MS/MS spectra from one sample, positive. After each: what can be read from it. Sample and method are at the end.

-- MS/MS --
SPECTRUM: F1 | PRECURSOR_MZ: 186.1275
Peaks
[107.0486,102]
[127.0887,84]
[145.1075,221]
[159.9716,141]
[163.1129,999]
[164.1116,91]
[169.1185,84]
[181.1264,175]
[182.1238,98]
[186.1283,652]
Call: No confident match or formula. Elutes at 3.6 min.

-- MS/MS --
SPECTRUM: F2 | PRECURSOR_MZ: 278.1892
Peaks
[91.0534,26] <C7H7+>
[117.0696,20] <C9H9+>
[178.0763,21]
[179.0827,29]
[191.0833,58]
[205.0992,33]
[218.1069,48]
[233.1314,236] <C18H17+>
[234.1342,30]
[278.1889,999] <precursor>
Call: Composition C20H24N+; not identified further. A better scan would help confirm this. Elutes at 4.2 min.

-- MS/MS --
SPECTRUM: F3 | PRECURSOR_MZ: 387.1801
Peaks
[105.0704,999] <C8H9+>
[106.0739,85]
[121.0638,110] <C8H9O+>
[129.0552,46] <C6H9O3+>
[267.1200,56]
[268.1237,32]
[387.1800,142] <precursor>
Call: Likely formula C22H26O6 ([M+H]+, ion C22H27O6+). A better scan would help confirm this. Elutes at 4.8 min.
Structure candidates for C22H26O6 [M+H]+, most likely first: Cc1ccc(C2OC3COC(c4ccc(C)cc4)OC3C(C(O)CO)O2)cc1 (0.42) | Cc1ccccc1C1OC2COC(c3ccccc3C)OC2C(C(O)CO)O1 (0.06) | Cc1ccc(C2OCC(C3OC(c4ccc(C)cc4)OC3C(O)CO)O2)cc1 (0.03) | Cc1ccc(C2OCC(C(O)C(O)C3COC(c4ccc(C)cc4)O3)O2)cc1 (0.03) | not listed (0.46)

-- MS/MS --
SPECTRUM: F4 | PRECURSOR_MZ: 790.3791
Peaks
[105.0703,272] <C8H9+>
[121.0642,284] <C8H9O+>
[173.0396,86]
[267.1165,199] <C21H15+>
[281.1023,85] <C14H17O6+>
[387.1781,999] <C22H27O6+>
[388.1868,265] <C22H28O6+•>
[389.1889,90]
[404.2092,399]
[409.1608,514] <C31H21O+>
Call: Tentative composition C44H56NO12+. This ion alone may not settle the call. Elutes at 4.8 min.

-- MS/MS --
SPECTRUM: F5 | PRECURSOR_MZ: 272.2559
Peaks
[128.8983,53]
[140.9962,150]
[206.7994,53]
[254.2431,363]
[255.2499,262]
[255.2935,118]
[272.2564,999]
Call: Composition C16H34NO2+; not identified further. A better scan would help confirm this. Elutes at 4.8 min.

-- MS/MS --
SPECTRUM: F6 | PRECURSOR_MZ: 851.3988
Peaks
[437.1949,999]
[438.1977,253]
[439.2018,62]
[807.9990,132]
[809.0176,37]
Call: Tentative composition C48H60NaO12+. Elutes at 5.2 min.

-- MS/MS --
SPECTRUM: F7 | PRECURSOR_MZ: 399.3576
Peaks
[296.2930,999] <C19H38NO+>
[297.2996,210]
[397.1759,40]
[399.3541,366] <precursor>
Call: [M+H]+ of C23H46N2O3; probably pendecamaine, CCCCCCCCCCCCCCCC(=O)NCCC[N+](C)(C)CC(=O)[O-] or a near isomer. Likely class: Carboxylic acids and derivatives. Elutes at 5.8 min.
Structure candidates for C23H46N2O3 [M+H]+, most likely first: pendecamaine, CCCCCCCCCCCCCCCC(=O)NCCC[N+](C)(C)CC(=O)[O-] (0.80) | not listed (0.20)

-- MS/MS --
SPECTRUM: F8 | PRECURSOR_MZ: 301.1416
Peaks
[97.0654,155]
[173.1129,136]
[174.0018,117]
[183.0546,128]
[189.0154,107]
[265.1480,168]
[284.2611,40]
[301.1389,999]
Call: Tentative composition C16H22NaO4+. A better scan would help confirm this. Elutes at 6.2 min.

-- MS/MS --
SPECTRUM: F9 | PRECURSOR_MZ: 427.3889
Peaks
[115.0779,47]
[324.2574,30]
[324.3238,999] <C21H42NO+>
[325.3278,170]
[326.3269,48]
[427.3895,327] <precursor>
Call: Tentatively carboxymethyl-dimethyl-[3-(octadecanoylamino)propyl]azanium, CCCCCCCCCCCCCCCCCC(=O)NCCC[N+](C)(C)CC(=O)[O-] or a related isomer (C25H50N2O3, [M+H]+). A better scan would help confirm this. Elutes at 6.4 min.
Structure candidates for C25H50N2O3 [M+H]+, most likely first: carboxymethyl-dimethyl-[3-(octadecanoylamino)propyl]azanium, CCCCCCCCCCCCCCCCCC(=O)NCCC[N+](C)(C)CC(=O)[O-] (0.55) | CC(C)CCCCCCCCCCCCCCC(=O)NCCC[N+](C)(C)CC(=O)[O-] (0.04) | not listed (0.41)

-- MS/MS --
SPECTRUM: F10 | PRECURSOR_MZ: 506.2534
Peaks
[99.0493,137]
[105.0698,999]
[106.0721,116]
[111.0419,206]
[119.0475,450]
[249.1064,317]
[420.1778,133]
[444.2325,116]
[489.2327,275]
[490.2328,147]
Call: Composition C30H36NO6+; not identified further. A better scan would help confirm this. Elutes at 6.9 min.

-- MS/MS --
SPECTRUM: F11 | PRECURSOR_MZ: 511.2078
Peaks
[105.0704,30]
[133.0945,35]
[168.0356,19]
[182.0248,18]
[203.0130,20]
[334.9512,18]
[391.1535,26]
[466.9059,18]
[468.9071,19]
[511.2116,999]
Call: Tentative composition C30H32NaO6+. This ion alone may not settle the call. Elutes at 6.9 min.

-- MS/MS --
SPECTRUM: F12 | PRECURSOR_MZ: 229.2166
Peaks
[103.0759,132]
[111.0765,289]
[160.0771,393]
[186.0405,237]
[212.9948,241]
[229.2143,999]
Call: Tentative composition C14H29O2+. Elutes at 6.9 min.

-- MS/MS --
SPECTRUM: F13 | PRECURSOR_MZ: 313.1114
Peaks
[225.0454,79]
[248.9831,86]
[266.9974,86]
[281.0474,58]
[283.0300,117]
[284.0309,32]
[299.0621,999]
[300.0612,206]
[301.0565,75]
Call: Reads as siloxane background ion. Elutes at 7.1 min.

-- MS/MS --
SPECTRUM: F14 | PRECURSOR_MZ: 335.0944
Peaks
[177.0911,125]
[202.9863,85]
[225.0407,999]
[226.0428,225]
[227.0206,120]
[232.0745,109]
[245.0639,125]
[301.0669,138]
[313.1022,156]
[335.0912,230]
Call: Reads as siloxane background ion. Elutes at 7.1 min.

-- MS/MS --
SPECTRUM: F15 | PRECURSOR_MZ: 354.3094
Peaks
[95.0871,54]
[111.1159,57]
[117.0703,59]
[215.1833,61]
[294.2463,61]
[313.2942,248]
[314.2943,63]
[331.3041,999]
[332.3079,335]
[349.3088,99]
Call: Low-mass fragments fit 117.0703 C9H9+, 111.1159 C8H15+. Elutes at 7.2 min.

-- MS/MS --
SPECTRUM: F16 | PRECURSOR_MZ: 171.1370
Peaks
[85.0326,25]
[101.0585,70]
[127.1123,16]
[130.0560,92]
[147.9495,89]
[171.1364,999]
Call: Tentative composition C10H19O2+. Elutes at 7.3 min.

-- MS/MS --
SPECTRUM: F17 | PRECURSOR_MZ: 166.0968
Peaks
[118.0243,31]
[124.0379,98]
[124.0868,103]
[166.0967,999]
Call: Tentative composition C8H12N3O+. A better scan would help confirm this. Elutes at 7.5 min.

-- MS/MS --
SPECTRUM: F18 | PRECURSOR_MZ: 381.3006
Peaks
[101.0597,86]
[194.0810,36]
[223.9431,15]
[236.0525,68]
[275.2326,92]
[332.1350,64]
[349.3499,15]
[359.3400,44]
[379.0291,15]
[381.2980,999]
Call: Tentative composition C21H42NaO4+. This ion alone may not settle the call. Elutes at 7.7 min.

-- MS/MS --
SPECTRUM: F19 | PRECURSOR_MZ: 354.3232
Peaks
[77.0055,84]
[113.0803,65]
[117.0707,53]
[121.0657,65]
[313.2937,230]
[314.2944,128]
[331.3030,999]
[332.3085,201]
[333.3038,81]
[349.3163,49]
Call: Low-mass fragments fit 121.0657 C8H9O+, 117.0707 C9H9+. Elutes at 7.8 min.

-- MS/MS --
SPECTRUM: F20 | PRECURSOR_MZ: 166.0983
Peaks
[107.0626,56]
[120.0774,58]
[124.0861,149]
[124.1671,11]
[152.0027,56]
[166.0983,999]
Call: Tentative composition C8H12N3O+. A better scan would help confirm this. Elutes at 8.2 min.

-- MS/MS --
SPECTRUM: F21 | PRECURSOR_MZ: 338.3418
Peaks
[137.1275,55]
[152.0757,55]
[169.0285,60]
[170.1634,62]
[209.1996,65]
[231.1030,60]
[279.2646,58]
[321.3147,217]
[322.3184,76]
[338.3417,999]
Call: Tentative composition C22H44NO+. Elutes at 8.3 min.

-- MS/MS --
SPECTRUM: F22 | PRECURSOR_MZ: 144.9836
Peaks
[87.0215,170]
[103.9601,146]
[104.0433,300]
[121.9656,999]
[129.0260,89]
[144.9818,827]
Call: Tentative composition C5H2N2NaS+. Much of the strong signal is not assigned to this ion. Elutes at 8.8 min.

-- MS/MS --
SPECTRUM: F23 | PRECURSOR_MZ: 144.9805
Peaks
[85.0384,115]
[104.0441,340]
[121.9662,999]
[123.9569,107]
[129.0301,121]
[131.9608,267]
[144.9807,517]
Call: Tentative composition C2H7ClO3P+. A better scan would help confirm this. Much of the strong signal is not assigned to this ion. Elutes at 9.2 min.

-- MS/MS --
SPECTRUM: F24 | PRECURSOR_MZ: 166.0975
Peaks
[84.0429,29]
[98.0679,22]
[123.0519,20]
[124.0878,202] <C6H10N3+>
[125.0722,37]
[148.0901,23]
[151.0080,23]
[166.0973,999] <precursor>
Call: Likely formula C8H11N3O ([M+H]+, ion C8H12N3O+). A better scan would help confirm this. Elutes at 9.2 min.
Structure candidates for C8H11N3O [M+H]+, most likely first: CC(=O)Nc1cnc(C)nc1C (in silico) (0.06) | N-(2,5-dimethylpyrimidin-4-yl)acetamide, CC(=O)Nc1nc(C)ncc1C (in silico) (0.05) | N-(4,6-dimethylpyrimidin-2-yl)acetamide, CC(=O)Nc1nc(C)cc(C)n1 (0.05) | 1-(4,6-dimethyl-1,3,5-triazin-2-yl)propan-2-one, CC(=O)Cc1nc(C)nc(C)n1 (0.05) | not listed (0.79)

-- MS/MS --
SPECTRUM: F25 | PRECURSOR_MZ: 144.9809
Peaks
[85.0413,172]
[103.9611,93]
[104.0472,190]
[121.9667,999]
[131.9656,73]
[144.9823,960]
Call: Tentative composition C2H7ClO3P+. A better scan would help confirm this. Much of the strong signal is not assigned to this ion. Elutes at 9.5 min.

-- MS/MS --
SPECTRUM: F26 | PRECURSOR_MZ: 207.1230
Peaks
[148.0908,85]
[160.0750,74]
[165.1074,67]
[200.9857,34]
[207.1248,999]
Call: Tentative composition C10H15N4O+. A better scan would help confirm this. Elutes at 9.6 min.

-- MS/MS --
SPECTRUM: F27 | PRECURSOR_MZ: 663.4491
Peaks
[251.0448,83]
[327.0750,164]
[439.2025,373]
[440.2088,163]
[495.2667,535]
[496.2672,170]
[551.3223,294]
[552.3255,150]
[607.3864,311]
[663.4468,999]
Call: Neutral losses: C4H8 to 607.3864. Elutes at 9.8 min.

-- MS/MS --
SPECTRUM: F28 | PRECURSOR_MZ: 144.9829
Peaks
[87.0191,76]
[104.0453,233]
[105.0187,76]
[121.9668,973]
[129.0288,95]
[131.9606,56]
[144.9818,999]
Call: Tentative composition C5H2N2NaS+. A better scan would help confirm this. Much of the strong signal is not assigned to this ion. Elutes at 9.9 min.

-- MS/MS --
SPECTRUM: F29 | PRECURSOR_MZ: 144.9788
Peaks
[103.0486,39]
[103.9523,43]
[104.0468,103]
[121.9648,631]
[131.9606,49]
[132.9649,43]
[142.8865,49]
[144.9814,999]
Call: Reads as inorganic or metal-containing ion. Elutes at 9.9 min.

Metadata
Organism: Homo sapiens
Acquired on: maXis
Preparation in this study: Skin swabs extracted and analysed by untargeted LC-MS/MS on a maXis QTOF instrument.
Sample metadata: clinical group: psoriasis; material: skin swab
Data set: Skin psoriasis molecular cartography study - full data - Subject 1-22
